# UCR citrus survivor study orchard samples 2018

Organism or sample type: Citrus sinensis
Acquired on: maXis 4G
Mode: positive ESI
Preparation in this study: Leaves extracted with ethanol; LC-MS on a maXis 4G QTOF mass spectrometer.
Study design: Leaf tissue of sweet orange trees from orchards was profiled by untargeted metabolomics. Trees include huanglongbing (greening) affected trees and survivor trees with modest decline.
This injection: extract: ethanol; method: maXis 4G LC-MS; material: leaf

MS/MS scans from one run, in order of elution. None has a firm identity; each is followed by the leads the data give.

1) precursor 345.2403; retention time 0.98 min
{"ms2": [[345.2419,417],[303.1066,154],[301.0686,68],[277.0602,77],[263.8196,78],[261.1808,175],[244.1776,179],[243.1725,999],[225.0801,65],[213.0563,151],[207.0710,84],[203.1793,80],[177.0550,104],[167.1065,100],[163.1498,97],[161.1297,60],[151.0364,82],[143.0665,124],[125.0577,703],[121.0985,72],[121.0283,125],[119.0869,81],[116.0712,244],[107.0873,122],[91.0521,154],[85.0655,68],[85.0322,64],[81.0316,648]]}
Best ion formula, uncertain: C20H34NaO3+. Estimated probability 0.69.
Ranked candidates for C20H34O3 [M+Na]+: CC1=CCC2(C)CCC(O)(C(C)C)C2C(OC(=O)CC(C)C)C1: 0.07; CCC(C)C(=O)OC(C)(C)C12CC3CC(C1)C(C(C)(C)O)(C3)C2: 0.04; other: 0.89
Peaks: 81.0316: C3H6NaO+; 85.0655: C5H9O+; 121.0283: C7H5O2+; 125.0577: C5H10NaO2+; 151.0364: C6H8NaO3+; 167.1065: C10H15O2+; 203.1793: C15H23+; 243.1725: C15H24NaO+; 345.2419: C20H34NaO3+ precursor

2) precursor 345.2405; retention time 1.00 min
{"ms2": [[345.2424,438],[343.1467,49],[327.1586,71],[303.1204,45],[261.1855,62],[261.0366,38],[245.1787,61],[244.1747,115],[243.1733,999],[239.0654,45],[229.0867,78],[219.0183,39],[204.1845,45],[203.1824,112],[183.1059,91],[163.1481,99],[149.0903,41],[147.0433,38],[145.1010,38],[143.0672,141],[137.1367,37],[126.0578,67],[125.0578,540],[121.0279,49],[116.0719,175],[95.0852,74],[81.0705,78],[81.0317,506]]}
Best ion formula, uncertain: C20H34NaO3+. Estimated probability 0.69.
Ranked candidates for C20H34O3 [M+Na]+: CC1=CCC2(C)CCC(O)(C(C)C)C2C(OC(=O)CC(C)C)C1: 0.07; CCC(C)C(=O)OC(C)(C)C12CC3CC(C1)C(C(C)(C)O)(C3)C2: 0.04; other: 0.89
Peaks: 81.0317: C3H6NaO+; 81.0705: C6H9+; 95.0852: C7H11+; 121.0279: C7H5O2+; 125.0578: C5H10NaO2+; 143.0672: C5H12NaO3+; 163.1481: C12H19+; 243.1733: C17H23O+; 261.1855: C17H25O2+ (loss of C3H9NaO); 345.2424: C20H34NaO3+ precursor

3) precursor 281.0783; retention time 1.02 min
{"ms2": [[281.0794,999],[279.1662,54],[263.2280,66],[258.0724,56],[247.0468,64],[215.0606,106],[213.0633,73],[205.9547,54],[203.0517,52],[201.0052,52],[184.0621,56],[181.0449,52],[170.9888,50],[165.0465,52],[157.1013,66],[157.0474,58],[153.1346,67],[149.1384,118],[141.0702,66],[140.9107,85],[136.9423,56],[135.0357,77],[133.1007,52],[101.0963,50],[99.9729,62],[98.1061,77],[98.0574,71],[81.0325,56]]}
Best ion formula, uncertain: C15H14NaO4+. A better scan would help confirm this.

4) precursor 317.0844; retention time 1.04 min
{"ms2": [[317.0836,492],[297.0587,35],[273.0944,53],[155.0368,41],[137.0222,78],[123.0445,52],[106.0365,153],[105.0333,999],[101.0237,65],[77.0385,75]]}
By mass alone: 123.0445 C7H7O2+, 101.0237 C4H5O3+, 77.0385 C6H5+.

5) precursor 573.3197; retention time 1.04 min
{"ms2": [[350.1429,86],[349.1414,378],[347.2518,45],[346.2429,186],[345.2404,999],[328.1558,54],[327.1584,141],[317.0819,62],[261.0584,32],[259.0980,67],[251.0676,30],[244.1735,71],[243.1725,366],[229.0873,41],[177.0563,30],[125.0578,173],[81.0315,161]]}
Best ion formula, uncertain: C34H46NaO6+. Estimated probability 0.57.
Peaks: 81.0315: C3H6NaO+; 125.0578: C5H10NaO2+; 243.1725: C15H24NaO+; 327.1584: C20H23O4+; 345.2404: C20H34NaO3+; 349.1414: C20H22NaO4+

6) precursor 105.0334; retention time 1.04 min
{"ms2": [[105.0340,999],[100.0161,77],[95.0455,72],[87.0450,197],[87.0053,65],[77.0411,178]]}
Best ion formula, uncertain: C7H5O+.

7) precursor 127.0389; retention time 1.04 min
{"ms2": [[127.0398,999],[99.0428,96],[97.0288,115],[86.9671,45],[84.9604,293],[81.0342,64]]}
Ion formula C6H7O3+; adduct and structure open.

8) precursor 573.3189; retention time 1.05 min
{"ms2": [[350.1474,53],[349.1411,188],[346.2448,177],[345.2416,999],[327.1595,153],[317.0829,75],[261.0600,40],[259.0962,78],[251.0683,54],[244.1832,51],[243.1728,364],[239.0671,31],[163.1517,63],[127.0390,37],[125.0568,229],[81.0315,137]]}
Best ion formula, uncertain: C34H46NaO6+. Estimated probability 0.57.
Peaks: 81.0315: C3H6NaO+; 125.0568: C5H10NaO2+; 243.1728: C15H24NaO+; 251.0683: C14H12NaO3+; 259.0962: C15H15O4+; 327.1595: C20H23O4+; 345.2416: C22H33O3+; 349.1411: C20H22NaO4+
